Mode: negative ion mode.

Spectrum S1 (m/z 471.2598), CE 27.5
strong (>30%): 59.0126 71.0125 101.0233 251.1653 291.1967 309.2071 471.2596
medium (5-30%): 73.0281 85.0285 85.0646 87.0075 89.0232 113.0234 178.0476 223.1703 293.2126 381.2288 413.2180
C24H39O9-; most likely C24H40O9 as [M-H]-. No structure assigned.

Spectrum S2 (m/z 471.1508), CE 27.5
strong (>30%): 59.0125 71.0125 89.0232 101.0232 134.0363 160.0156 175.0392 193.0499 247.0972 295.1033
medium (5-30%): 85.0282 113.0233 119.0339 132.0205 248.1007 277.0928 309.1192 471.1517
Likely metal adduct ion.

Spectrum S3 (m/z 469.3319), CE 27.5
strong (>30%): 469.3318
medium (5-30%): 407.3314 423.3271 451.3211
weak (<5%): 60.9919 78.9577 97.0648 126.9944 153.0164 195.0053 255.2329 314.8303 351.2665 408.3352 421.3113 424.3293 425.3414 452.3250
Neutral losses: CH2O2 to 423.3271. Tentative formulas, best first: C22H49N2O6S- 0.80. Assuming C22H49N2O6S-: peaks explained: 451.3211 C22H47N2O5S-, 423.3271 C21H47N2O4S-, 421.3113 C21H45N2O4S-, 407.3314 C21H47N2O3S-, 351.2665 C20H35N2O3-, 255.2329 C16H31O2-. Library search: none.

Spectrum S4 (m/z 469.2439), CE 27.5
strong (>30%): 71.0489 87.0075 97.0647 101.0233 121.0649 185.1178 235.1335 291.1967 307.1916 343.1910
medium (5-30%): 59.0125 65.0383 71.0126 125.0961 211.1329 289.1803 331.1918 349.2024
Neutral losses: C6H10O5 to 307.1916, C6H12O6 to 289.1803. No formula scored well. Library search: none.

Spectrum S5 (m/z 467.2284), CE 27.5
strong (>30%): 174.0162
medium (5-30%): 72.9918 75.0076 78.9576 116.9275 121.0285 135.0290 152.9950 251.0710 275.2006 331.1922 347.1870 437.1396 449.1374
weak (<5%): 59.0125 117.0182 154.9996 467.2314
Best ion formula, uncertain: C24H35O9-.

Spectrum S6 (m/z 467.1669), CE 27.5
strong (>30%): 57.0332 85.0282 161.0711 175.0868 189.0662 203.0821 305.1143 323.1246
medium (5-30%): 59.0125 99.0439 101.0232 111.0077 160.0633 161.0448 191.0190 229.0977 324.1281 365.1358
Neutral losses: C6H10O5 to 305.1143. Low-mass fragments fit 160.0633 C7H6N5-. No formula scored well. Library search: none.

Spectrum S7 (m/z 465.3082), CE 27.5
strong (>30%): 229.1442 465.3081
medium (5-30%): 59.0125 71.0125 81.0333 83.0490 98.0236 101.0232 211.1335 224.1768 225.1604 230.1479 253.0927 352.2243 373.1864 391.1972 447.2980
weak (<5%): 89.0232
Neutral losses: H2O to 447.2980. Tentative formulas, best first: C24H41N4O5- 0.41. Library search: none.

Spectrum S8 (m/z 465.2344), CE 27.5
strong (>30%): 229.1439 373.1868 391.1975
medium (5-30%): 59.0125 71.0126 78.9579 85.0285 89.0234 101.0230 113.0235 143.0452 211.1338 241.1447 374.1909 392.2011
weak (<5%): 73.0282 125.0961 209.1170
Best ion formula, uncertain: C21H37O11-.
Fragment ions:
- 211.1338 C12H19O3-
- 241.1447 C13H21O4-
- 373.1868 C18H29O8-
- 391.1975 C18H31O9-

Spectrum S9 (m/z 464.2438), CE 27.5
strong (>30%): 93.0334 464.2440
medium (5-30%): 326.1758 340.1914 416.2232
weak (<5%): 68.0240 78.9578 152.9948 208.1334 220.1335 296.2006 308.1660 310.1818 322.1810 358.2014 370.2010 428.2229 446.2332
C28H34NO5-; most likely C28H35NO5 as [M-H]-. No structure assigned.

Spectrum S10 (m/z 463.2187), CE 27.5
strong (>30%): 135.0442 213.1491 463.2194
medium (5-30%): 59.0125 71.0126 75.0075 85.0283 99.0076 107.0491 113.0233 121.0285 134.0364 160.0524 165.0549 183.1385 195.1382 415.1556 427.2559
C21H35O11-; most likely C21H36O11 as [M-H]-. No structure assigned.

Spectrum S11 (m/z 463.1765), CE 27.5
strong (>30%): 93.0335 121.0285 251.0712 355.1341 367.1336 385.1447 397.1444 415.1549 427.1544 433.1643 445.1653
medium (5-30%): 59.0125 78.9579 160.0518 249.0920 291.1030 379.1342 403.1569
Best ion formula, uncertain: C27H27O7-.

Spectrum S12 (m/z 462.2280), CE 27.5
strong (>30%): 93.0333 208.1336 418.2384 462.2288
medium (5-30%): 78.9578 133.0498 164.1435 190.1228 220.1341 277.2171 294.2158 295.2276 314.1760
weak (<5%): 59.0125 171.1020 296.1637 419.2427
Best ion formula, uncertain: C28H32NO5-.

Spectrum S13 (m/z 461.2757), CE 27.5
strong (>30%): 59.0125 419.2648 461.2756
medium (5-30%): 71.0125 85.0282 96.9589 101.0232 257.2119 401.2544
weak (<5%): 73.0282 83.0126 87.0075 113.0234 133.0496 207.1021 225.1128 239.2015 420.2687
Composition C23H41O9-; not identified further.

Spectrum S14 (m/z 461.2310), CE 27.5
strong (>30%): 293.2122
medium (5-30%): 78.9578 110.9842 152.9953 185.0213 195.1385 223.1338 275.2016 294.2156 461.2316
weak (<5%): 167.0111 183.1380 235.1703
C22H38O8P-; most likely C22H39O8P as [M-H]-. No structure assigned. Likely class: Glycerophospholipids.
Fragment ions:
- 152.9953 C3H6O5P-
- 223.1338 C13H19O3-
- 275.2016 C18H27O2-
- 293.2122 C18H29O3-
- 461.2316 C22H38O8P- (precursor)
Ranked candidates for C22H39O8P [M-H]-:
- CCC=CCC1OC1CC=CCCCCCCCC(=O)OCC(O)COP(=O)(O)OC (in silico) (0.15)
- CCCCCC(=O)C=CC=CCCCCCCCC(=O)OCC(O)COP(=O)(O)OC (in silico) (0.07)
- not listed (0.78)

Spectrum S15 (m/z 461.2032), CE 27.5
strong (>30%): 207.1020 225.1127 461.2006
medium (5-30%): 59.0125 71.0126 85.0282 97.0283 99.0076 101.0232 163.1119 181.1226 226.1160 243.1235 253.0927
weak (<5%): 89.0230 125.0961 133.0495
Best ion formula, uncertain: C21H33O11-. This spectrum alone may not be enough to confirm it.

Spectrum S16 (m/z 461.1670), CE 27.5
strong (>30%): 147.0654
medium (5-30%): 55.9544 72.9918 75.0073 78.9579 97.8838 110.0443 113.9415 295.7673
[M+HCOO]- of C19H28O10; a weak lead is CCC(C)(O)C(O)C(=O)OCc1ccc(OC2OC(CO)C(O)C(O)C2O)cc1 or something close to it.

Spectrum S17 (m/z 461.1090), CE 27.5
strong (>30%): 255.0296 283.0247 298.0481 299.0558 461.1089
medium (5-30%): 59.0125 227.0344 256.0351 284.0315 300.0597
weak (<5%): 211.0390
C22H21O11-; most likely C22H22O11 as [M-H]-. No structure assigned. Likely class: Flavonoids.
Fragment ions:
- 298.0481 C16H10O6-•
- 461.1089 C22H21O11- (precursor)
Ranked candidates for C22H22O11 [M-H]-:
- COc1cc(O)c2c(=O)c(OC3OC(CO)C(O)C(O)C3O)c(-c3ccc(O)cc3)oc2c1 (0.33)
- not listed (0.67)

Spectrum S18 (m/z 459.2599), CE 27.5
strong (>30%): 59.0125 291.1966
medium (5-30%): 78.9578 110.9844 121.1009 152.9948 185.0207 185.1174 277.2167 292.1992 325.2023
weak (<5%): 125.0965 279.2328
Best ion formula, uncertain: C23H39O9-.

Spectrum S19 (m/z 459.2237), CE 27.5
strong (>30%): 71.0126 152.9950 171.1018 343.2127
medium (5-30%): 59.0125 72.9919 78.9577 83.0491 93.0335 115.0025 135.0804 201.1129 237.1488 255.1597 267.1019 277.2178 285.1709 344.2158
Composition C22H35O10-; not identified further.

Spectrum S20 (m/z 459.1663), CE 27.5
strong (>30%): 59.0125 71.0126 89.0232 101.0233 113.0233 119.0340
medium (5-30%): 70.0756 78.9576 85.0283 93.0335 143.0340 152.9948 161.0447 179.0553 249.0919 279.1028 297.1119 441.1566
Neutral losses: H2O to 441.1566, C6H12O6 to 279.1028. No formula scored well. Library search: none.

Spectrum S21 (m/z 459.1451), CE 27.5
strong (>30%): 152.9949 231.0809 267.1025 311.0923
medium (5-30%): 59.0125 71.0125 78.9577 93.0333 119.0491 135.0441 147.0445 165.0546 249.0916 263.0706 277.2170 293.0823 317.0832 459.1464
Best ion formula, uncertain: C27H23O7-.

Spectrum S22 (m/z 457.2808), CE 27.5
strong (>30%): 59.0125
Best ion formula, uncertain: C24H41O8-.

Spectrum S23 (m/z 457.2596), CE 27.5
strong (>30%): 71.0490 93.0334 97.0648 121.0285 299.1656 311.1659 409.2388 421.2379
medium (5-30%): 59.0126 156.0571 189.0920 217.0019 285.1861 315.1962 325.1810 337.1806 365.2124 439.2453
Composition C27H37O6-; not identified further.

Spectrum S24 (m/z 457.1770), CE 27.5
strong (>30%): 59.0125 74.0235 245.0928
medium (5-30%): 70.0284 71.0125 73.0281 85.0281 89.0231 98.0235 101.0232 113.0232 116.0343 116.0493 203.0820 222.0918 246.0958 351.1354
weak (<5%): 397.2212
Likely metal adduct ion.

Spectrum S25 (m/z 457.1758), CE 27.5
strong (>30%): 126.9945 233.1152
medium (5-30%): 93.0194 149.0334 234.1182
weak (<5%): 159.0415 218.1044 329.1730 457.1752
Tentative formulas, best first: C19H29N4O7S- 0.23. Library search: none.

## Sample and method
Organism listed for the study: Cucurbita moschata
Instrument: Q Exactive
Title: Reference metabolome of Cucurbita moschata, several tissues, redundant spectra removed
